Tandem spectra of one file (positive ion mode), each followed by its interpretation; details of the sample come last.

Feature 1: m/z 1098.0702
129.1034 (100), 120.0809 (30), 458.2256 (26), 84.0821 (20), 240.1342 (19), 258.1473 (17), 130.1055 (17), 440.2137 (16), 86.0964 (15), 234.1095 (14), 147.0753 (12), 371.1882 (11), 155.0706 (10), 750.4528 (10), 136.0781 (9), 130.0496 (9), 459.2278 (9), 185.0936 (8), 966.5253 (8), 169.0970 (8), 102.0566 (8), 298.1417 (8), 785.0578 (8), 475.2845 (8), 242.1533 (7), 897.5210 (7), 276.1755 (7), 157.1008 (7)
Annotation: Low-mass fragments fit 130.0496 C5H8NO3+, 129.1034 C6H13N2O+, 120.0809 C8H10N+, 86.0964 C5H12N+. Often a marker: 120.0809 (phenylalanine immonium); isomers are possible. RT = 4.9 min

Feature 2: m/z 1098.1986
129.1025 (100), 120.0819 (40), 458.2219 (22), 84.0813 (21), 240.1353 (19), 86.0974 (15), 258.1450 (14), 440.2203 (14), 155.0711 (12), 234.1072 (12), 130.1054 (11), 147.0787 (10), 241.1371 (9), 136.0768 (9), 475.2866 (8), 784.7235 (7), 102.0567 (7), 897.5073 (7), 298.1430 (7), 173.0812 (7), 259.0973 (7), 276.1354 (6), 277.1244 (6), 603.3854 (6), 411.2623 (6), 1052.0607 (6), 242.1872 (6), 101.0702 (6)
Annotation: Low-mass fragments fit 155.0711 C8H11O3+, 136.0768 C8H10NO+, 120.0819 C8H10N+, 86.0974 C5H12N+, 84.0813 C5H10N+. Often a marker: 120.0819 (phenylalanine immonium), 86.0974 (leucine or isoleucine immonium), 84.0813 (lysine or pipecolate immonium); isomers are possible. RT = 4.9 min

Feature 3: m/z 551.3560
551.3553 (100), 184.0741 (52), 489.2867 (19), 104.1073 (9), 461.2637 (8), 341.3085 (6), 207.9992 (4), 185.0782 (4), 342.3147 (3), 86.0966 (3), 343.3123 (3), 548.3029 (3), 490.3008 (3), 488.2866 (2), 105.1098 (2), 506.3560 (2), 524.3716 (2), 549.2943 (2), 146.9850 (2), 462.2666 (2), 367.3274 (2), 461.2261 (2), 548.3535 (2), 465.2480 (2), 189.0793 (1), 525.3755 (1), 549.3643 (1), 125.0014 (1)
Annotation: Low-mass fragments fit 104.1073 C5H14NO+, 86.0966 C5H12N+. Often a marker: 104.1073 (choline); isomers are possible. RT = 7.1 min

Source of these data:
Organism: Mus musculus
MS platform: impact
Preparation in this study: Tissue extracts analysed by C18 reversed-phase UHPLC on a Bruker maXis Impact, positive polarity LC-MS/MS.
Method: C18 RP-UHPLC positive maXis Impact
Material: uterus
Treatment: Candida colonization
Tags: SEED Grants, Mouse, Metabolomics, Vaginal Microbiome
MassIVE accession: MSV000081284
